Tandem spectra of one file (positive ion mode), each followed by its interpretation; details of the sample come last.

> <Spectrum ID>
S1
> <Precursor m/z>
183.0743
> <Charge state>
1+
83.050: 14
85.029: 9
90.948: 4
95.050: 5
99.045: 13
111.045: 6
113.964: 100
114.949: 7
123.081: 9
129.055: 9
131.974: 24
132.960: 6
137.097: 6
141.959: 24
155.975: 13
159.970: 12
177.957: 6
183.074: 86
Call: By mass alone: 137.097 C9H13O+, 129.055 C6H9O3+, 99.045 C5H7O2+, 85.029 C4H5O2+, 83.050 C5H7O+. It comes off at 0.6 min.

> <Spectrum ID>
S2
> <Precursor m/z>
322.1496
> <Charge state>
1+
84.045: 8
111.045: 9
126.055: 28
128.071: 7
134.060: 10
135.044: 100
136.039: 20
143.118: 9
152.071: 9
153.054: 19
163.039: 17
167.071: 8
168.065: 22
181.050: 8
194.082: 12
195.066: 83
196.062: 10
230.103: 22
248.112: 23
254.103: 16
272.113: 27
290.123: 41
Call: C13H24NO8+; most likely C13H23NO8 as [M+H]+. No structure assigned. Likely class: Organooxygen compounds. It comes off at 2.4 min.
Annotated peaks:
m/z 84.045 C4H6NO+
m/z 111.045 C6H7O2+
m/z 126.055 C6H8NO2+
m/z 128.071 C6H10NO2+
m/z 134.060 C8H8NO+
m/z 135.044 C8H7O2+
m/z 136.039 C7H6NO2+
m/z 152.071 C8H10NO2+
m/z 153.054 C8H9O3+
m/z 163.039 C9H7O3+
m/z 167.071 C9H11O3+
m/z 168.065 C8H10NO3+
m/z 194.082 C10H12NO3+
m/z 195.066 C10H11O4+
m/z 230.103 C10H16NO5+
m/z 254.103 C12H16NO5+
m/z 272.113 C12H18NO6+
m/z 290.123 C12H20NO7+

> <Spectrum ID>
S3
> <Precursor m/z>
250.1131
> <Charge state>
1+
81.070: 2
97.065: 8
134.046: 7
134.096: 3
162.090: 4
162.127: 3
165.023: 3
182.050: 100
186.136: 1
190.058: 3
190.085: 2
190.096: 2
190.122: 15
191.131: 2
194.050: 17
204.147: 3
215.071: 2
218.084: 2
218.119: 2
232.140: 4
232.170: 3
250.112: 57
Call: Likely N-(3-methylbut-2-enyl)-2-methylsulfanyl-7H-purin-6-amine, CSc1nc(NCC=C(C)C)c2[nH]cnc2n1 (C11H15N5S, [M+H]+). It comes off at 4.3 min.
Structure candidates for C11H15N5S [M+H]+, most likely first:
N-(3-methylbut-2-enyl)-2-methylsulfanyl-7H-purin-6-amine, CSc1nc(NCC=C(C)C)c2[nH]cnc2n1 (74%)
other (26%)
Annotated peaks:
m/z 134.046 C5H4N5+
m/z 182.050 C6H8N5S+ (*Nc1nc(SC)nc2nc[nH]c12)
m/z 190.122 C10H14N4+•
m/z 194.050 C7H8N5S+ (*CNc1nc(SC)nc2nc[nH]c12)
m/z 250.112 C11H16N5S+ (precursor)

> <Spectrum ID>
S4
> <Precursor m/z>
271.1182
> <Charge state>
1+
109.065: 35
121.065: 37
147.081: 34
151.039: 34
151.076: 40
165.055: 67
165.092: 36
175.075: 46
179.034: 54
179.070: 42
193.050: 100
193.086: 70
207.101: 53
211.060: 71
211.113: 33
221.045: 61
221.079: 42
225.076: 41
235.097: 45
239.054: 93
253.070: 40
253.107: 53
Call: C13H19O6+; most likely C13H18O6 as [M+H]+. No structure assigned. It comes off at 3.0 min.
Annotated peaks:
m/z 109.065 C7H9O+
m/z 121.065 C8H9O+
m/z 147.081 C10H11O+
m/z 151.039 C8H7O3+
m/z 151.076 C9H11O2+
m/z 165.055 C9H9O3+
m/z 165.092 C10H13O2+
m/z 175.075 C11H11O2+
m/z 179.070 C10H11O3+
m/z 193.050 C10H9O4+
m/z 193.086 C11H13O3+
m/z 207.101 C12H15O3+
m/z 211.060 C10H11O5+
m/z 225.076 C11H13O5+
m/z 235.097 C13H15O4+
m/z 253.107 C13H17O5+

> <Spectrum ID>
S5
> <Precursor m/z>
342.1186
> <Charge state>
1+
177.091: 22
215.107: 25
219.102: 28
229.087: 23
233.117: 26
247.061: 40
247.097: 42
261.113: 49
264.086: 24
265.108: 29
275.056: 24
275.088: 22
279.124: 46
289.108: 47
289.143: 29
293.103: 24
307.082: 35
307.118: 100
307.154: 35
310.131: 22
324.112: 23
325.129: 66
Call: Precursor loses H2O + NH3 to 307.082. It comes off at 3.4 min.

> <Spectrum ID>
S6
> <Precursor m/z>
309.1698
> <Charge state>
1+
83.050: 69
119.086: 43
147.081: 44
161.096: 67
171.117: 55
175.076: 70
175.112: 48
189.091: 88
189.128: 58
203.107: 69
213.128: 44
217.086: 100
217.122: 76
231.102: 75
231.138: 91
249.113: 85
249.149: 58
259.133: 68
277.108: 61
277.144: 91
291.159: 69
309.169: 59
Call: Ion formula C17H25O5+; adduct and structure open. It comes off at 4.5 min.
Annotated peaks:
m/z 83.050 C5H7O+
m/z 119.086 C9H11+
m/z 147.081 C10H11O+
m/z 161.096 C11H13O+
m/z 171.117 C13H15+
m/z 175.076 C11H11O2+
m/z 175.112 C12H15O+
m/z 189.091 C12H13O2+
m/z 189.128 C13H17O+
m/z 203.107 C13H15O2+
m/z 213.128 C15H17O+
m/z 217.122 C14H17O2+
m/z 231.102 C14H15O3+
m/z 231.138 C15H19O2+
m/z 249.113 C14H17O4+
m/z 249.149 C15H21O3+
m/z 259.133 C16H19O3+
m/z 277.144 C16H21O4+
m/z 291.159 C17H23O4+
m/z 309.169 C17H25O5+ (precursor)

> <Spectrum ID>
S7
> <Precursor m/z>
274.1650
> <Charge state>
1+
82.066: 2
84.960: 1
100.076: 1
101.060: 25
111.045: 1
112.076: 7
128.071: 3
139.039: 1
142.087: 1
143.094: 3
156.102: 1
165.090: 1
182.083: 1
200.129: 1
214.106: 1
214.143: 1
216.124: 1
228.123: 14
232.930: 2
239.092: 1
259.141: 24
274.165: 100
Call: Formula candidates: C13H24NO5+ (score 0.62, explains 82%). The first would be C13H23NO5 as [M+H]+. If C13H24NO5+: fragment formulas: 228.123 C11H18NO4+, 200.129 C10H18NO3+, 156.102 C8H14NO2+, 142.087 C7H12NO2+, 139.039 C7H7O3+, 128.071 C6H10NO2+, 112.076 C6H10NO+, 101.060 C5H9O2+, 82.066 C5H8N+. Precursor loses C2H6O to 228.123. It comes off at 1.6 min.

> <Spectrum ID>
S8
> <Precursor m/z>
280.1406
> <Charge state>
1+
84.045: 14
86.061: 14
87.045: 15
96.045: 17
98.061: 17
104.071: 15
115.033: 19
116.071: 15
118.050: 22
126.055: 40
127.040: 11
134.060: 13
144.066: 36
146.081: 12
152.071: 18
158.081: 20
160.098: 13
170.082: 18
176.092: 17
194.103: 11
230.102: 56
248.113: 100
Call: C11H22NO7+; most likely C11H21NO7 as [M+H]+. No structure assigned. It comes off at 0.8 min.
Annotated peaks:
m/z 84.045 C4H6NO+
m/z 86.061 C4H8NO+
m/z 87.045 C4H7O2+
m/z 96.045 C5H6NO+
m/z 98.061 C5H8NO+
m/z 104.071 C4H10NO2+
m/z 116.071 C5H10NO2+
m/z 118.050 C4H8NO3+
m/z 126.055 C6H8NO2+
m/z 127.040 C6H7O3+
m/z 134.060 C8H8NO+
m/z 144.066 C6H10NO3+
m/z 146.081 C6H12NO3+
m/z 152.071 C8H10NO2+
m/z 158.081 C7H12NO3+
m/z 160.098 C7H14NO3+
m/z 170.082 C8H12NO3+
m/z 176.092 C7H14NO4+
m/z 194.103 C7H16NO5+
m/z 230.102 C10H16NO5+
m/z 248.113 C10H18NO6+

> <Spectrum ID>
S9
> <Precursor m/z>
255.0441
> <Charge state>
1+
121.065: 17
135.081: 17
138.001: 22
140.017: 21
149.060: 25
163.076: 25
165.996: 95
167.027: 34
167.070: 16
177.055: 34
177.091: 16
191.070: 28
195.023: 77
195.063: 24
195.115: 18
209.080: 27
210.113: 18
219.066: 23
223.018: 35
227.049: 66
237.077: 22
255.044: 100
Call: Formula candidates: C10H11N2O4S+ (score 0.18, explains 64%). Precursor loses C2H4O2 to 195.023. It comes off at 2.8 min.

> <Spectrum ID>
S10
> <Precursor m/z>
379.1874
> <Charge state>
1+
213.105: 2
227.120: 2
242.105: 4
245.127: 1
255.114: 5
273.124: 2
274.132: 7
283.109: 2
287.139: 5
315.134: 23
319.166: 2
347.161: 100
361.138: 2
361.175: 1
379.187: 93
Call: C19H27N2O6+; most likely C19H26N2O6 as [M+H]+. No structure assigned. It comes off at 3.1 min.
Annotated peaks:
m/z 287.139 C16H19N2O3+
m/z 315.134 C17H19N2O4+
m/z 347.161 C18H23N2O5+
m/z 379.187 C19H27N2O6+ (precursor)

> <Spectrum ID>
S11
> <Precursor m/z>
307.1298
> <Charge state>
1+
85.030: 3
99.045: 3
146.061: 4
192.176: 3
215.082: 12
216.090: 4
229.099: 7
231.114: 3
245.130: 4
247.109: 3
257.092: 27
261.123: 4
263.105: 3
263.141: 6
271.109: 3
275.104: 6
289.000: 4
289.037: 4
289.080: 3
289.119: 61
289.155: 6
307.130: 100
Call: C15H19N2O5+; most likely C15H18N2O5 as [M+H]+. No structure assigned. This scan alone may not settle the call. It comes off at 2.6 min.
Structure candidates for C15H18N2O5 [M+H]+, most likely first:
O=C(O)CCC(NCCc1c[nH]c2ccc(O)cc12)C(=O)O (in silico) (10%)
CC(O)C(NC(Cc1c[nH]c2ccccc12)C(=O)O)C(=O)O (6%)
other (84%)
Annotated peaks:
m/z 85.030 C4H5O2+
m/z 99.045 C5H7O2+
m/z 146.061 C9H8NO+
m/z 215.082 C12H11N2O2+
m/z 229.099 C13H13N2O2+
m/z 231.114 C13H15N2O2+
m/z 245.130 C14H17N2O2+
m/z 247.109 C13H15N2O3+
m/z 257.092 C14H13N2O3+
m/z 261.123 C14H17N2O3+
m/z 263.105 C13H15N2O4+
m/z 263.141 C14H19N2O3+
m/z 271.109 C15H15N2O3+
m/z 275.104 C14H15N2O4+
m/z 289.119 C15H17N2O4+
m/z 307.130 C15H19N2O5+ (precursor)

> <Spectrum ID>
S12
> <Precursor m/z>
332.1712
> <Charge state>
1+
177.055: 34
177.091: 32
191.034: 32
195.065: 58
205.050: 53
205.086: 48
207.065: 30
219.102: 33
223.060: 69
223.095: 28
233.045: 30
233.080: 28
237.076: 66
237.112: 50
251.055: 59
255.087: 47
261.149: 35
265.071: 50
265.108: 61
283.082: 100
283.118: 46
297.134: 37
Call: C15H26NO7+; most likely C15H22O7 as [M+NH4]+. No structure assigned. It comes off at 3.9 min.
Annotated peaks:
m/z 177.055 C10H9O3+
m/z 177.091 C11H13O2+
m/z 205.086 C12H13O3+
m/z 219.102 C13H15O3+
m/z 233.080 C13H13O4+
m/z 237.076 C12H13O5+
m/z 237.112 C13H17O4+
m/z 255.087 C12H15O6+
m/z 265.108 C14H17O5+
m/z 283.118 C14H19O6+
m/z 297.134 C15H21O6+

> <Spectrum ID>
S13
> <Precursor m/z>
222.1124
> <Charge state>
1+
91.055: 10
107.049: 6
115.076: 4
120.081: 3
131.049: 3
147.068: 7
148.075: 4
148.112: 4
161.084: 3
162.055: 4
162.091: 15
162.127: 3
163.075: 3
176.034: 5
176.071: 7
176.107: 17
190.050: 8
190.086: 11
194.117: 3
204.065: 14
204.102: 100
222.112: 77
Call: Ion formula C12H16NO3+; adduct and structure open. This scan alone may not settle the call. It comes off at 2.7 min.
Annotated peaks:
m/z 91.055 C7H7+
m/z 107.049 C7H7O+
m/z 162.055 C9H8NO2+
m/z 162.091 C10H12NO+
m/z 176.071 C10H10NO2+
m/z 176.107 C11H14NO+
m/z 190.086 C11H12NO2+
m/z 204.102 C12H14NO2+
m/z 222.112 C12H16NO3+ (precursor)

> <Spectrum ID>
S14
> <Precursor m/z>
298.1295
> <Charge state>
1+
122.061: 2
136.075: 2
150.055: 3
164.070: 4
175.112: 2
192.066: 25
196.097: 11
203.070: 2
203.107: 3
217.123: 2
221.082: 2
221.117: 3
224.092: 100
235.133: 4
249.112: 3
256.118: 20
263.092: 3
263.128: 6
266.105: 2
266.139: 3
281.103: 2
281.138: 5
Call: Probably not a sample metabolite as such: calcium adduct ion, CaC11H25NO4Na+. It comes off at 4.1 min.

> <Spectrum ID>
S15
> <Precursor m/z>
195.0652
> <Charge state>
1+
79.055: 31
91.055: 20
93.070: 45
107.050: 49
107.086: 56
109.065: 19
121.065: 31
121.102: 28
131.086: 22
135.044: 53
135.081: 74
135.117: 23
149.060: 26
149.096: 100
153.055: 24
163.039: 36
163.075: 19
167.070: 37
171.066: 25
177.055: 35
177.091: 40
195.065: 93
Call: Ion formula C10H11O4+; adduct and structure open. It comes off at 3.5 min.
Annotated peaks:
m/z 79.055 C6H7+
m/z 91.055 C7H7+
m/z 93.070 C7H9+
m/z 107.050 C7H7O+
m/z 107.086 C8H11+
m/z 109.065 C7H9O+
m/z 121.065 C8H9O+
m/z 135.044 C8H7O2+
m/z 149.060 C9H9O2+
m/z 153.055 C8H9O3+
m/z 163.039 C9H7O3+
m/z 167.070 C9H11O3+
m/z 177.055 C10H9O3+
m/z 195.065 C10H11O4+ (precursor)

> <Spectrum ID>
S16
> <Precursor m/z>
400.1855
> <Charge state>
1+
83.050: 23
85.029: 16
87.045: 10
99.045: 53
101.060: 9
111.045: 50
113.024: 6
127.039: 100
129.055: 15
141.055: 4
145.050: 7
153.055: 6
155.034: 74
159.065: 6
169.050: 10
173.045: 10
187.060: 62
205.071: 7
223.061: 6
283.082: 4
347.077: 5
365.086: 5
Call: By mass alone: 113.024 C5H5O3+, 99.045 C5H7O2+, 87.045 C4H7O2+, 85.029 C4H5O2+, 83.050 C5H7O+. It comes off at 2.4 min.

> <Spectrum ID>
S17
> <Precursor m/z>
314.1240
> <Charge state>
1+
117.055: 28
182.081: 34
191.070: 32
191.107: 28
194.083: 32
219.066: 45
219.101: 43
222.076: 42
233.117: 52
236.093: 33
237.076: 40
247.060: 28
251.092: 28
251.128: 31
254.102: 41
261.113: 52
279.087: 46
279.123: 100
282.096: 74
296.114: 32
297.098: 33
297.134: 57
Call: Precursor loses NH3 to 297.098, H2O to 296.114, H2O + NH3 to 279.087, C5H8O4 to 182.081. By mass alone: 117.055 C5H9O3+. It comes off at 3.3 min.

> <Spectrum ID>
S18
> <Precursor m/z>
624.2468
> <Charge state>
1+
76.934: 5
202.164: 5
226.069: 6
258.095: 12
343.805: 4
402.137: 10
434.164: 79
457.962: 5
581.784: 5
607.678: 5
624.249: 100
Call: Formula candidates: C30H42NO11S+ (score 0.20, explains 65%). It comes off at 1.0 min.

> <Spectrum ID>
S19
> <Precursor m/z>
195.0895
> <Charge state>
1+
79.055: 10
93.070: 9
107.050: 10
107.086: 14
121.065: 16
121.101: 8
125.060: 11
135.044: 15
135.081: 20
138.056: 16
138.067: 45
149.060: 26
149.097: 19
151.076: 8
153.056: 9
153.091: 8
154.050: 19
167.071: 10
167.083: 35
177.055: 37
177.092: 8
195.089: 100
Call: By mass alone: 153.056 C8H9O3+, 138.056 C7H8NO2+, 121.101 C9H13+, 93.070 C7H9+, 79.055 C6H7+. It comes off at 2.9 min.

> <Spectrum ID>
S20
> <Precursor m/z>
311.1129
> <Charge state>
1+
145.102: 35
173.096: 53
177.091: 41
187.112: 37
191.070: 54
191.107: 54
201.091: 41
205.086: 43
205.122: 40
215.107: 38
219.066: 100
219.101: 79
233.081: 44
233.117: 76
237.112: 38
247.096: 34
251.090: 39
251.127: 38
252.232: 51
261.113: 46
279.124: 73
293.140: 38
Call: Ion formula probably C15H19O7+. It comes off at 4.3 min.
Annotated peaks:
m/z 145.102 C11H13+
m/z 173.096 C12H13O+
m/z 177.091 C11H13O2+
m/z 187.112 C13H15O+
m/z 191.070 C11H11O3+
m/z 191.107 C12H15O2+
m/z 201.091 C13H13O2+
m/z 205.086 C12H13O3+
m/z 205.122 C13H17O2+
m/z 215.107 C14H15O2+
m/z 219.066 C12H11O4+
m/z 219.101 C13H15O3+
m/z 233.081 C13H13O4+
m/z 233.117 C14H17O3+
m/z 237.112 C13H17O4+
m/z 247.096 C14H15O4+

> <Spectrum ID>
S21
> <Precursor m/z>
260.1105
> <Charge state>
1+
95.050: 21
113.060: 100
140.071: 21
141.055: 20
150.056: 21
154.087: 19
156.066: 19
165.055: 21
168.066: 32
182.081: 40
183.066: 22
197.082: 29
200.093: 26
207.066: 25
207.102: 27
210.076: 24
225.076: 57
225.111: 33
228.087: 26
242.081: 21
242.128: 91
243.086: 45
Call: By mass alone: 95.050 C6H7O+. It comes off at 2.8 min.

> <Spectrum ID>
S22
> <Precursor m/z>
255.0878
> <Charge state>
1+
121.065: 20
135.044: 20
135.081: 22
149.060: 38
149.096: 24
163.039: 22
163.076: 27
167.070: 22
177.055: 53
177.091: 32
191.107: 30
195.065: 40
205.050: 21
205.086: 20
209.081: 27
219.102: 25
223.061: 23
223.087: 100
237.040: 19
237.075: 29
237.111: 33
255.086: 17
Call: Ion formula probably C12H15O6+. It comes off at 3.2 min.
Annotated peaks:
m/z 121.065 C8H9O+
m/z 135.044 C8H7O2+
m/z 135.081 C9H11O+
m/z 149.060 C9H9O2+
m/z 149.096 C10H13O+
m/z 163.039 C9H7O3+
m/z 163.076 C10H11O2+
m/z 167.070 C9H11O3+
m/z 177.055 C10H9O3+
m/z 177.091 C11H13O2+
m/z 195.065 C10H11O4+
m/z 205.050 C11H9O4+
m/z 209.081 C11H13O4+
m/z 223.061 C11H11O5+
m/z 255.086 C12H15O6+ (precursor)

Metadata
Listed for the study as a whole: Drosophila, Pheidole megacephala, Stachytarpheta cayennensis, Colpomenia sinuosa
MS platform: Q Exactive
Preparation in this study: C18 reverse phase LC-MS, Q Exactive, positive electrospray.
Sample: latitude and longitude as deposited: 21.64 N, 158.06 W; method: C18 reverse phase, positive mode, Q Exactive; material: seawater dissolved organic matter; extract: methanol (100%)
Project: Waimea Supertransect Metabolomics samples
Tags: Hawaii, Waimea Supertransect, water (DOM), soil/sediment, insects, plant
